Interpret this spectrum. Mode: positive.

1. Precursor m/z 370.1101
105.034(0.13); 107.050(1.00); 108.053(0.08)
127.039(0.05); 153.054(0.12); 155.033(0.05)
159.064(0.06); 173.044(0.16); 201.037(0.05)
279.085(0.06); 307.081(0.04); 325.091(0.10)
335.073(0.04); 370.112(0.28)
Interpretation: Formula candidates: C14H21NNaO9+, score 0.41; C16H20NO9+, score 0.21. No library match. tR 0.4 min.

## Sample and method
Source given for the study: eudicotyledons
Acquired on: Maxis II q-TOF
Preparation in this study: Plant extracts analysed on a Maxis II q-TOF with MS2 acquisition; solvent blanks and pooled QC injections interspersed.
Material: main branch
Study: Various plant parts
